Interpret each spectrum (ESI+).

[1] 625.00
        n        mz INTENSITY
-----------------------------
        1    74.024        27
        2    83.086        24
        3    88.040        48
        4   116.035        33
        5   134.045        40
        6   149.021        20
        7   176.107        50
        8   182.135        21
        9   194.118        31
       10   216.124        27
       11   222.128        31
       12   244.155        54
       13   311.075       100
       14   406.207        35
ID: Reads as inorganic or metal-containing ion. A better scan would help confirm this. Retention time: 2.2 min.

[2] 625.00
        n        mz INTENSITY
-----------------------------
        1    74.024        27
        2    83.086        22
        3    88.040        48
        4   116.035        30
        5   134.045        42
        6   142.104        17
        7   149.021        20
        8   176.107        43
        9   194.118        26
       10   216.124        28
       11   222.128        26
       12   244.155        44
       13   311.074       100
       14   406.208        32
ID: Reads as inorganic or metal-containing ion. A better scan would help confirm this. Retention time: 2.2 min.

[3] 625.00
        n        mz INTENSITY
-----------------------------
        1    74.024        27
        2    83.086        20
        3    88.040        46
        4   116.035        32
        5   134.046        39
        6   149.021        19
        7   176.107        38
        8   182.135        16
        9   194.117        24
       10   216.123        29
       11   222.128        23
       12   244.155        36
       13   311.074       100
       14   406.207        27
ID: Reads as inorganic or metal-containing ion. A better scan would help confirm this. Retention time: 2.2 min.

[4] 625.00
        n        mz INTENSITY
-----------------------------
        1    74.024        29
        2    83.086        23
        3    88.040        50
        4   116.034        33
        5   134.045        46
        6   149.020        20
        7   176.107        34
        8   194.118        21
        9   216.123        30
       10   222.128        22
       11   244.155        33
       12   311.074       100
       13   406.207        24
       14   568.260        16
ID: Reads as inorganic or metal-containing ion. A better scan would help confirm this. Retention time: 2.2 min.

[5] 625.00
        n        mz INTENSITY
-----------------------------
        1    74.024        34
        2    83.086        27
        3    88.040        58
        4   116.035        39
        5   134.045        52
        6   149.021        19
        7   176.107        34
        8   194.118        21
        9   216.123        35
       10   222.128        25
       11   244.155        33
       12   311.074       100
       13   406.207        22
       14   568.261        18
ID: Reads as inorganic or metal-containing ion. A better scan would help confirm this. Retention time: 2.2 min.

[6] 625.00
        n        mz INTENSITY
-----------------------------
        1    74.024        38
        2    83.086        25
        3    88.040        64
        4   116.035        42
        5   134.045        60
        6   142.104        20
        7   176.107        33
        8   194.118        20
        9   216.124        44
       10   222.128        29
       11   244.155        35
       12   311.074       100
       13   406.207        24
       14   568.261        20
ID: Reads as inorganic or metal-containing ion. A better scan would help confirm this. Retention time: 2.2 min.

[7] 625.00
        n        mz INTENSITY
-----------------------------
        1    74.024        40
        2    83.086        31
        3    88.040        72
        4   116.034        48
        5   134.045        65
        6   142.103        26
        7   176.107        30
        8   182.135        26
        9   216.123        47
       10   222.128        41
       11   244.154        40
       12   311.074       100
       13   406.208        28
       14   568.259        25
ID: Reads as inorganic or metal-containing ion. A better scan would help confirm this. Retention time: 2.2 min.

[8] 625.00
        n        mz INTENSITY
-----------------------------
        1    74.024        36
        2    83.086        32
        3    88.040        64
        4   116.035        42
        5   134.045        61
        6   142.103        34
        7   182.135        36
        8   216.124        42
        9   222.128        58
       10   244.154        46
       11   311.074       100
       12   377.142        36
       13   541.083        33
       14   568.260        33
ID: Reads as inorganic or metal-containing ion. A better scan would help confirm this. Retention time: 2.2 min.

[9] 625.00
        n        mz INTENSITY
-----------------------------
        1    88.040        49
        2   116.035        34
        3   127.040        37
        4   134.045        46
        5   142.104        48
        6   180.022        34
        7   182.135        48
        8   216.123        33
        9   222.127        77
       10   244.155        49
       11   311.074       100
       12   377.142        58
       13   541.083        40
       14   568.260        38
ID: Reads as inorganic or metal-containing ion. A better scan would help confirm this. Retention time: 2.3 min.

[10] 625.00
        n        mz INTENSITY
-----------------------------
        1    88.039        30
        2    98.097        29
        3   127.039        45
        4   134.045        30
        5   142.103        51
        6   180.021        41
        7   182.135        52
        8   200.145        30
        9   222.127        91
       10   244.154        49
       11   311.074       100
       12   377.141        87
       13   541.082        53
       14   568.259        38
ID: Reads as inorganic or metal-containing ion. A better scan would help confirm this. Retention time: 2.3 min.

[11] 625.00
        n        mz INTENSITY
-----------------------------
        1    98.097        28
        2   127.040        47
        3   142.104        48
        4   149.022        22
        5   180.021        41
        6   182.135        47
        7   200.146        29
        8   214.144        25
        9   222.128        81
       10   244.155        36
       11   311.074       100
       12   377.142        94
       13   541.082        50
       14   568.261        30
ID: Reads as inorganic or metal-containing ion. A better scan would help confirm this. Retention time: 2.3 min.

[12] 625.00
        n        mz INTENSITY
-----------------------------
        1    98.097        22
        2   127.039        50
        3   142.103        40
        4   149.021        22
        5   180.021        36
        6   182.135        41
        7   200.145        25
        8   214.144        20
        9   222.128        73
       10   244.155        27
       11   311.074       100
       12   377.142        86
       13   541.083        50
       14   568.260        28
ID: Reads as inorganic or metal-containing ion. A better scan would help confirm this. Retention time: 2.3 min.

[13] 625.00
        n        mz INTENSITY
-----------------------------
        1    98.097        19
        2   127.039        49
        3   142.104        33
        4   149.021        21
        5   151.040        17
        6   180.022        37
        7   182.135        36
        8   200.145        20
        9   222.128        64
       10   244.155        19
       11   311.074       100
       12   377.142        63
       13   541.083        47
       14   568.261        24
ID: Reads as inorganic or metal-containing ion. A better scan would help confirm this. Retention time: 2.3 min.

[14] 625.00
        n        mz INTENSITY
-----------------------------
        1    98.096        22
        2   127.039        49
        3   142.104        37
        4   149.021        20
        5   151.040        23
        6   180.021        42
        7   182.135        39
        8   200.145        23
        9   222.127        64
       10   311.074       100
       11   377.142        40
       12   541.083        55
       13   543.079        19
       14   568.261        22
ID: Reads as inorganic or metal-containing ion. A better scan would help confirm this. Retention time: 2.3 min.

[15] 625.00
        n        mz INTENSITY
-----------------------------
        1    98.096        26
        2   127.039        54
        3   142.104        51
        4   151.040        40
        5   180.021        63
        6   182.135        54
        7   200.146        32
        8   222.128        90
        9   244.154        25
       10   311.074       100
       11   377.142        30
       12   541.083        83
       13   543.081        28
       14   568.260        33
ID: Reads as inorganic or metal-containing ion. A better scan would help confirm this. Retention time: 2.3 min.

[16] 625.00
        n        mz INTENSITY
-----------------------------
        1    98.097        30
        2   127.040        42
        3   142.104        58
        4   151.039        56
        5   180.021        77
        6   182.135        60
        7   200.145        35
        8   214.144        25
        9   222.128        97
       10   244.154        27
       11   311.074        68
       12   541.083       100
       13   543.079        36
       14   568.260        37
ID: Reads as inorganic or metal-containing ion. A better scan would help confirm this. Retention time: 2.3 min.

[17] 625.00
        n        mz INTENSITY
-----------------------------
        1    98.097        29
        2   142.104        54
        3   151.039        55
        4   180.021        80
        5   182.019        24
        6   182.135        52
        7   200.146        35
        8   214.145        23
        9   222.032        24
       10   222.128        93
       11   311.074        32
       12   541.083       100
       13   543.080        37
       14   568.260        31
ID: Reads as inorganic or metal-containing ion. A better scan would help confirm this. Retention time: 2.3 min.

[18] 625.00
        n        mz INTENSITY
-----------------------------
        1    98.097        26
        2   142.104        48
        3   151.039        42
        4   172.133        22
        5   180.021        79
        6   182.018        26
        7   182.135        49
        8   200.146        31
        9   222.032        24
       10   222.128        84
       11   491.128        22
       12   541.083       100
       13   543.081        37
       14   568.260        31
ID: Reads as inorganic or metal-containing ion. A better scan would help confirm this. Retention time: 2.3 min.

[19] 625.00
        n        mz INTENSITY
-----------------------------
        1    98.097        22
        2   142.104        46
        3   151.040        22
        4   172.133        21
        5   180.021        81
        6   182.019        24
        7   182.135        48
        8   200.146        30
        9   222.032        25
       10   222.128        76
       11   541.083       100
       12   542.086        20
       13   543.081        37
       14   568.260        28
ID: Reads as inorganic or metal-containing ion. A better scan would help confirm this. Retention time: 2.3 min.

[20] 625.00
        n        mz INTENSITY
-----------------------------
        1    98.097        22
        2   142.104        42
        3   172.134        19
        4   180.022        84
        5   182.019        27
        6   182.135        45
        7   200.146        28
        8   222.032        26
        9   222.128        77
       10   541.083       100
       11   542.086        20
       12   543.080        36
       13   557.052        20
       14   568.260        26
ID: Reads as inorganic or metal-containing ion. A better scan would help confirm this. Retention time: 2.3 min.

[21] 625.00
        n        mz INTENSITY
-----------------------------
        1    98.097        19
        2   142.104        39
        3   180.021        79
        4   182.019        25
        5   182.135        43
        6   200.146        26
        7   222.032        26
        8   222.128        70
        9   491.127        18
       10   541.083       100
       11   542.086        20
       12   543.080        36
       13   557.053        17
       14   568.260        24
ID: Reads as inorganic or metal-containing ion. A better scan would help confirm this. Retention time: 2.3 min.

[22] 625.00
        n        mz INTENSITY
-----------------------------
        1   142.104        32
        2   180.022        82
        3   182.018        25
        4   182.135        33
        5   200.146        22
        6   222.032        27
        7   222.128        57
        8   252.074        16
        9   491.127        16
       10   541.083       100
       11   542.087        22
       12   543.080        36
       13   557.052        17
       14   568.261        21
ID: Reads as inorganic or metal-containing ion. A better scan would help confirm this. Retention time: 2.3 min.

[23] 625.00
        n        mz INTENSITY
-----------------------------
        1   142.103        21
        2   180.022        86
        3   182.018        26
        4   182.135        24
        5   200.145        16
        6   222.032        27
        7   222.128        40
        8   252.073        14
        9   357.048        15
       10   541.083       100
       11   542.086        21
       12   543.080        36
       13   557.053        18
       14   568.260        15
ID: Reads as inorganic or metal-containing ion. A better scan would help confirm this. Retention time: 2.3 min.

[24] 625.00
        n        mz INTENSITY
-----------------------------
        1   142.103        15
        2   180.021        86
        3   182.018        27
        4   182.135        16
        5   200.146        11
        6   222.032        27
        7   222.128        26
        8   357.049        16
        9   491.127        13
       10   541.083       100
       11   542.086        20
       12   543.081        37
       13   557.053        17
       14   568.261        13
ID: Reads as inorganic or metal-containing ion. A better scan would help confirm this. Retention time: 2.3 min.

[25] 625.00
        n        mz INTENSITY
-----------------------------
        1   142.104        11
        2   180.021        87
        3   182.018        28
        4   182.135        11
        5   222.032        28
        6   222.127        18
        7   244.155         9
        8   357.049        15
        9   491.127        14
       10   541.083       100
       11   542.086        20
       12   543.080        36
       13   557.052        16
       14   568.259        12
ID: Reads as inorganic or metal-containing ion. A better scan would help confirm this. Retention time: 2.3 min.

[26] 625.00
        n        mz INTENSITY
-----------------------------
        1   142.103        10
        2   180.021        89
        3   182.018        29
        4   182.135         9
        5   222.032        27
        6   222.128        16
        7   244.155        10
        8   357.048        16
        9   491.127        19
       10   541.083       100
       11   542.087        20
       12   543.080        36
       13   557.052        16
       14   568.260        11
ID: Reads as inorganic or metal-containing ion. A better scan would help confirm this. Retention time: 2.3 min.

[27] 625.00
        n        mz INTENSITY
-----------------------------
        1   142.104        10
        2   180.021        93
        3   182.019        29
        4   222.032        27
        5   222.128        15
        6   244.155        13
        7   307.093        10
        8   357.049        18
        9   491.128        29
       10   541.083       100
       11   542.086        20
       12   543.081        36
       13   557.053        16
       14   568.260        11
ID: Reads as inorganic or metal-containing ion. A better scan would help confirm this. Retention time: 2.3 min.

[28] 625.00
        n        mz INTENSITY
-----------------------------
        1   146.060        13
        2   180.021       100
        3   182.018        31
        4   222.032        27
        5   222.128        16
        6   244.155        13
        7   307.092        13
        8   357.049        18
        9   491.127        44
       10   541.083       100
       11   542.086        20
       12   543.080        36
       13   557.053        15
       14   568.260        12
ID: Reads as inorganic or metal-containing ion. A better scan would help confirm this. Retention time: 2.3 min.

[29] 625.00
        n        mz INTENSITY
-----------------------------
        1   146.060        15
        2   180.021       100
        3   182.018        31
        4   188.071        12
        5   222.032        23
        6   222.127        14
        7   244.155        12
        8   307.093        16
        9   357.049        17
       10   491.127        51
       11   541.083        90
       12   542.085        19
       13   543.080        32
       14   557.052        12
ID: Reads as inorganic or metal-containing ion. A better scan would help confirm this. Retention time: 2.3 min.

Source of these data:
Source given for the study: cover crops
Sample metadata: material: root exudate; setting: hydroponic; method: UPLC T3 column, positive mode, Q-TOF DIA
Study: CoverCrop RootExudates LCMS/MS DIA
